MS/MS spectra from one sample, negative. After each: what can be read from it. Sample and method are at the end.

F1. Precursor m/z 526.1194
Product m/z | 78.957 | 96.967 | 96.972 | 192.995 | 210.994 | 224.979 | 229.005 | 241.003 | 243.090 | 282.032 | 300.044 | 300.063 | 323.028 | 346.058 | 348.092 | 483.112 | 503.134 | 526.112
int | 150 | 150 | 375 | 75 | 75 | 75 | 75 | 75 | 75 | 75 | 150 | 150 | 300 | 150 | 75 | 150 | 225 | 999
Mass differences fit HNCO to 483.112, C6H12O6 to 346.058. Formula: undetermined. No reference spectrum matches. tR 7.7 min.

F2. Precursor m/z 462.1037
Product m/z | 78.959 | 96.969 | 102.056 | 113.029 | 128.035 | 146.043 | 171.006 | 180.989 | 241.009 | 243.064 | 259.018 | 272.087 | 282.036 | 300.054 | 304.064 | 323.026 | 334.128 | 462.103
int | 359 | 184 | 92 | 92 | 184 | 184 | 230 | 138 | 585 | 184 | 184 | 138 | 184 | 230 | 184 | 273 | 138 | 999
Tentative composition C14H25NO14P-. (p = 0.58). tR 7.7 min.
Peak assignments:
m/z 462.103 precursor
m/z 282.036 C8H13NO8P-
m/z 180.989 C4H6O6P-
m/z 171.006 C3H8O6P-
m/z 128.035 C5H6NO3-
m/z 102.056 C4H8NO2-
m/z 96.969 H2O4P-
m/z 78.959 O3P-
Ranked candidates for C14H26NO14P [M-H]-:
0.14 6-(N-acetyl-glucosaminyl-1-phosphono)-mannose, CC(=O)NC1C(OP(=O)(O)OCC2OC(O)C(O)C(O)C2O)OC(CO)C(O)C1O
0.10 CC(=O)NC1C(OC2C(O)C(O)C(O)C(OP(=O)(O)O)C2O)OC(CO)C(O)C1O
0.05 beta-Galp6P-(1->4)-GlcpNAc, CC(=O)NC1C(O)OC(CO)C(OC2OC(COP(=O)(O)O)C(O)C(O)C2O)C1O
0.71 none of these

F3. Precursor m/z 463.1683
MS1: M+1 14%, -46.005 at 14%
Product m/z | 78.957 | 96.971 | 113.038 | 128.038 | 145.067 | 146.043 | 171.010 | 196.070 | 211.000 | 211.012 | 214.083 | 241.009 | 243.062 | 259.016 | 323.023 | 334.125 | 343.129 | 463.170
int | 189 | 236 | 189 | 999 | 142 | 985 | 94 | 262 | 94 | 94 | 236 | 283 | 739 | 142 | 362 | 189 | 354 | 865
The ion is C17H27N4O11-. This scan alone may not settle the call. (p = 0.92). tR 7.7 min.
Peak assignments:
m/z 463.170 precursor
m/z 334.125 C12H20N3O8-
m/z 243.062 C9H11N2O6-
m/z 241.009 C8H5N2O7-
m/z 214.083 C8H12N3O4-
m/z 145.067 C10H9O-

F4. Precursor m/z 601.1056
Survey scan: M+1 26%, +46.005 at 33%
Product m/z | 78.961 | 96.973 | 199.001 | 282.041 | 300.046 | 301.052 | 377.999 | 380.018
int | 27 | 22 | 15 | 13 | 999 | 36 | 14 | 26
The ion is C16H31N2O18P2-. tR 7.7 min.

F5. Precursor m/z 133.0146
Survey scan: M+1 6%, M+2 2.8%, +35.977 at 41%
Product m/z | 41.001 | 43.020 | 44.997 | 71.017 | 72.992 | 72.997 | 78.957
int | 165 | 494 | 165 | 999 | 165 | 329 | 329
The ion is C4H5O5-. Some main peaks are unassigned, so the spectrum may be mixed. tR 7.7 min.

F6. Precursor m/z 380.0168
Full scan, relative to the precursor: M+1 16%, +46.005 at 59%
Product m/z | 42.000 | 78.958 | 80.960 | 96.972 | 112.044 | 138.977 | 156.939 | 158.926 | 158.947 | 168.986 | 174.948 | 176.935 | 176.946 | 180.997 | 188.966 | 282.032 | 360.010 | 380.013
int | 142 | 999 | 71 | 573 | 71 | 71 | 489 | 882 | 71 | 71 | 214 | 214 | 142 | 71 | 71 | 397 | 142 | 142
The ion is C8H16NO12P2-. This scan alone may not settle the call. Some main peaks are unassigned, so the spectrum may be mixed. tR 7.7 min.

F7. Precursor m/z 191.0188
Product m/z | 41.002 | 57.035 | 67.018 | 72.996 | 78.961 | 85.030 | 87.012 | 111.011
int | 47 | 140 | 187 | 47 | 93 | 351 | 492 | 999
The ion is C6H7O7-. This scan alone may not settle the call. Some main peaks are unassigned, so the spectrum may be mixed. tR 7.7 min.

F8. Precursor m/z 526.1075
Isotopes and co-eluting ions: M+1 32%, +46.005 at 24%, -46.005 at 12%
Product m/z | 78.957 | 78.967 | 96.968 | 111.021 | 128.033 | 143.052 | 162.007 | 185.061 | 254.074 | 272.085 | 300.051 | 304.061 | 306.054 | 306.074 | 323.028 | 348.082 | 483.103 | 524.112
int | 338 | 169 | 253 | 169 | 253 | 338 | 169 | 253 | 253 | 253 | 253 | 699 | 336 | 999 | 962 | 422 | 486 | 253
Mass differences fit HNCO to 483.103, C8H13NO5 to 323.028. Candidate ion formulas, none certain: C31H19F3NO2S- (83% of fragment height). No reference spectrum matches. tR 7.7 min.

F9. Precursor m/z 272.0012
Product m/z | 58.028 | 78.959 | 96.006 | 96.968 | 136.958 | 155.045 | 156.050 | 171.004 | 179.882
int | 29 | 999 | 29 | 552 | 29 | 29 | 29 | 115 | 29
Tentative composition C6H11NO7PS-. (p = 0.56) The spectrum may be mixed. tR 7.7 min.
Peak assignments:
m/z 78.959 O3P-

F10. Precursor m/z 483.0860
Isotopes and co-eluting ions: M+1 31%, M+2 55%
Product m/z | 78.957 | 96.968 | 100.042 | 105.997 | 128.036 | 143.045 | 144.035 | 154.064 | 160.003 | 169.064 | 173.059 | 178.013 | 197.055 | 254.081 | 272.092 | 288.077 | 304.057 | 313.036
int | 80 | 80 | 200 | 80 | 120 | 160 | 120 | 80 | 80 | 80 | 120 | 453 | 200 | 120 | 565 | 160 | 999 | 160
Tentative composition C21H17Cl2N8O2-. (p = 0.58). tR 7.7 min.
Peak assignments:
m/z 100.042 C4H6NO2-
Ranked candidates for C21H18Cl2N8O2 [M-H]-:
0.15 Nc1noc2c(N3CC4CCC3C4NC(=O)c3ccc(-n4cncn4)cc3Cl)ncc(Cl)c12
0.03 Nc1noc2c(N3CC4CCC3C4NC(=O)c3ccc(-n4cnnc4)cc3Cl)ncc(Cl)c12
0.82 none of these

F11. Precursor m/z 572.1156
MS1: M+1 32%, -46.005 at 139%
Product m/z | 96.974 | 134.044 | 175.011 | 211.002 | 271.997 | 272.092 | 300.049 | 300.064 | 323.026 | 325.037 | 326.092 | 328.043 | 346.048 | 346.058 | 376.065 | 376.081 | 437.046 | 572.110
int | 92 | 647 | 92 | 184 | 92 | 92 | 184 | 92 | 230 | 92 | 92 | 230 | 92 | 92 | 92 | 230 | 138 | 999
Tentative composition C19H23N7O12P-. (p = 0.64). tR 7.7 min.

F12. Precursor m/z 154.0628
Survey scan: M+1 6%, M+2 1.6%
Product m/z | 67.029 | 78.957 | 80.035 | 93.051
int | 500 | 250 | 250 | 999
The ion is C6H8N3O2-. Some main peaks are unassigned, so the spectrum may be mixed. tR 7.7 min.

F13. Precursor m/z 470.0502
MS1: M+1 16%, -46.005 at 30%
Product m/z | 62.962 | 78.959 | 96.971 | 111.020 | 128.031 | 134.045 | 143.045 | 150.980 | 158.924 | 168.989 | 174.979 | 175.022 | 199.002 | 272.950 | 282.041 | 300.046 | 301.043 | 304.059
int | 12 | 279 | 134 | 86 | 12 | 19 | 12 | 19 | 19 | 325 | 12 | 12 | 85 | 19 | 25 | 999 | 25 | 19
Tentative composition C12H18N5O11P2-. Another ion of the same compound would help confirm this. (p = 0.71). tR 7.7 min.
Peak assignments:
m/z 111.020 C4H3N2O2-
m/z 96.971 H2O4P-
m/z 78.959 O3P-

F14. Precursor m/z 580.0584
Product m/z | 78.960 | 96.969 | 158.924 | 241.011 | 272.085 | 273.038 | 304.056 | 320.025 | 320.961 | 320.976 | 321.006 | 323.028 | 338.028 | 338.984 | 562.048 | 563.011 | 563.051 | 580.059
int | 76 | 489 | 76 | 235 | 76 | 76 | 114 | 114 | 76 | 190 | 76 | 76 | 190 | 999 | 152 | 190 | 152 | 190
Ion C15H24N3O17P2-, likely [M-H]- of C15H25N3O17P2; structure open. This scan alone may not settle the call. (p = 0.72). tR 7.7 min.
Peak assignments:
m/z 580.059 precursor
m/z 562.048 C15H22N3O16P2-
m/z 96.969 H2O4P-

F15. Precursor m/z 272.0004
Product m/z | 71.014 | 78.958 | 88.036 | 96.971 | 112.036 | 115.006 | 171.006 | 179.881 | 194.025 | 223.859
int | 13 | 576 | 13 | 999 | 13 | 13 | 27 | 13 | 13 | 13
Ion C6H11NO7PS-, likely [M-H]- of C6H12NO7PS; structure open. (p = 0.85). tR 7.7 min.
Peak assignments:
m/z 96.971 H2O4P-
m/z 78.958 O3P-

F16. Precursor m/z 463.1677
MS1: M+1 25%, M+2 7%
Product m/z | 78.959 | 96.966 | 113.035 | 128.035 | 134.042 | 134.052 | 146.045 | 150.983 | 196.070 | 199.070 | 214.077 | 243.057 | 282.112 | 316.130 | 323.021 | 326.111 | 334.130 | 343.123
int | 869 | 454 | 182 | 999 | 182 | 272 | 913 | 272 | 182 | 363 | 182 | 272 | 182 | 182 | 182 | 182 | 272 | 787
Small ions: 113.035 C4H5N2O2-. Formula: undetermined. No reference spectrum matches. tR 7.7 min.

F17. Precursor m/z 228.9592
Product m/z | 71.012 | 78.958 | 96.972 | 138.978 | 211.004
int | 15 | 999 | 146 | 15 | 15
Likely inorganic or metal-containing ion. (p = 0.80). tR 7.8 min.

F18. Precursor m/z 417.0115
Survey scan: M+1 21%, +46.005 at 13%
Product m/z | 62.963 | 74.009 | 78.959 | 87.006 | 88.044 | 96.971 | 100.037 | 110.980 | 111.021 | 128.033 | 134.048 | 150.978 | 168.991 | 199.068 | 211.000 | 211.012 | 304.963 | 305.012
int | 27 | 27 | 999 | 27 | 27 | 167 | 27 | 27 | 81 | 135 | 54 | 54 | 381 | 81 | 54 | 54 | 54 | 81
Ion C10H15N2O12P2-, likely [M-H]- of C10H16N2O12P2; structure open. This scan alone may not settle the call. (p = 0.88). tR 7.8 min.
Peak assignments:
m/z 168.991 C3H6O6P-
m/z 96.971 H2O4P-
m/z 78.959 O3P-
Ranked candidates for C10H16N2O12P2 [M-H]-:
0.23 COP(=O)(O)OP(=O)(O)OCC1OC(n2ccc(=O)[nH]c2=O)C(O)C1O
0.06 COP(=O)(O)OC1C(COP(=O)(O)O)OC(n2ccc(=O)[nH]c2=O)C1O
0.04 Cc1cn(C2OC(COP(=O)(O)OP(=O)(O)O)C(O)C2O)c(=O)[nH]c1=O
0.04 CC1(O)C(O)C(COP(=O)(O)OP(=O)(O)O)OC1n1ccc(=O)[nH]c1=O
0.04 O=c1ccn(C2OC(COP(=O)(O)OP(=O)(O)O)C(CO)C2O)c(=O)[nH]1
0.59 none of these

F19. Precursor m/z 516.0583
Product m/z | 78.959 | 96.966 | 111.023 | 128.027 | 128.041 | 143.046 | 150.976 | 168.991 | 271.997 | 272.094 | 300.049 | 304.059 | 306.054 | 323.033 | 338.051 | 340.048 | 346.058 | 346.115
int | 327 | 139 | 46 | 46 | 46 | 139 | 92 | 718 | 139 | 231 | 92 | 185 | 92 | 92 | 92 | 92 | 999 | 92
Tentative composition C13H20N5O13P2-. This scan alone may not settle the call. (p = 0.77). tR 7.8 min.
Peak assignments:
m/z 78.959 O3P-

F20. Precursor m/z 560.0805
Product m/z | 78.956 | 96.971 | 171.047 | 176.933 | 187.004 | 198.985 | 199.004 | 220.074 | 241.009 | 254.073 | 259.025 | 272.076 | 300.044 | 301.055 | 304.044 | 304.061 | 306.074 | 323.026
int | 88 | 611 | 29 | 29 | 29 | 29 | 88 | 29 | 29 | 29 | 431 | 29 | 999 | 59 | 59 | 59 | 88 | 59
Formula: undetermined. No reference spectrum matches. tR 7.8 min.

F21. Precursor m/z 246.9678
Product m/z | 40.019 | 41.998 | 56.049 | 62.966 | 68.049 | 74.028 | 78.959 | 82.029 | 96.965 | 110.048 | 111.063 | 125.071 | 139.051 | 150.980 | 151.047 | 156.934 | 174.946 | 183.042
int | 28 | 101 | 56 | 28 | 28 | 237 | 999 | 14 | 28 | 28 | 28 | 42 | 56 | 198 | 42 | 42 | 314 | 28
Tentative composition C4H8O8PS-. (p = 0.63) The spectrum may be mixed. tR 7.8 min.
Peak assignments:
m/z 174.946 CH4O6PS-
m/z 150.980 C3H4O5P-
m/z 78.959 O3P-
Ranked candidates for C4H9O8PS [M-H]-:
0.16 CS(=O)(=O)OP(=O)(O)OCC(=O)CO (in silico)
0.84 none of these

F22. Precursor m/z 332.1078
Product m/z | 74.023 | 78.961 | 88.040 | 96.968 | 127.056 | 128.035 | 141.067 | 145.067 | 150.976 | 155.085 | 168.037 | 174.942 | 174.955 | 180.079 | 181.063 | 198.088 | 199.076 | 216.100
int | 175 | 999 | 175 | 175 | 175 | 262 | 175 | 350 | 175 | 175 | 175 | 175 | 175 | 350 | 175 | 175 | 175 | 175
Small ions: 127.056 C10H7-, 88.040 C3H6NO2-, 74.023 C2H4NO2-. Possible markers: 74.023 (glycinate). Formula: undetermined. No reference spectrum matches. tR 7.8 min.

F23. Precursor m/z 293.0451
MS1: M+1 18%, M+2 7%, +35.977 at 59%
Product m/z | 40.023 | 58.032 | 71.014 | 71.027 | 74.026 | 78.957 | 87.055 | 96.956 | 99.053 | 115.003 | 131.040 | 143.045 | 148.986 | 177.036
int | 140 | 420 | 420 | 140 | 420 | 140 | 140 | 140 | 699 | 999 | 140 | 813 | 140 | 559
The ion is C9H13N2O7S-. This scan alone may not settle the call. (p = 0.97). tR 7.8 min.
Peak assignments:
m/z 143.045 C5H7N2O3-
m/z 115.003 C4H3O4-
m/z 87.055 C3H7N2O-
m/z 74.026 C2H4NO2-
m/z 71.014 C3H3O2-

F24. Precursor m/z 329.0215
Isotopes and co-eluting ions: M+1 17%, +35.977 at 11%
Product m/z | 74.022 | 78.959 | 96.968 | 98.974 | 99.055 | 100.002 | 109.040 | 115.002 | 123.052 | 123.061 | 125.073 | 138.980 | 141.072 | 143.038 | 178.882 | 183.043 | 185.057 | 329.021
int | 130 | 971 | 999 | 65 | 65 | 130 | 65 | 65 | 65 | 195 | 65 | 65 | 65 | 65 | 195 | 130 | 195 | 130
Ion C8H14N2O8PS-, likely [M-H]- of C8H15N2O8PS; structure open. Some main peaks are unassigned, so the spectrum may be mixed. tR 7.8 min.

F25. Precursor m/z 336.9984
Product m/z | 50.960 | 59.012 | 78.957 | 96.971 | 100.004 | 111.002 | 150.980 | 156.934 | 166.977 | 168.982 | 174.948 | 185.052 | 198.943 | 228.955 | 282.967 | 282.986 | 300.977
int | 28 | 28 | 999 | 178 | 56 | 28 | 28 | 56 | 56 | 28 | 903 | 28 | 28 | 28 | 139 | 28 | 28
Likely inorganic or metal-containing ion. (p = 0.80). tR 7.8 min.

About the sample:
Sample origin: Homo sapiens
Instrument: ABI Sciex 6600 TripleTOF
Genotype: circLARP2 knockout
Strain: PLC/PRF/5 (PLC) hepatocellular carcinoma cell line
Material: Cultured cells
Sample: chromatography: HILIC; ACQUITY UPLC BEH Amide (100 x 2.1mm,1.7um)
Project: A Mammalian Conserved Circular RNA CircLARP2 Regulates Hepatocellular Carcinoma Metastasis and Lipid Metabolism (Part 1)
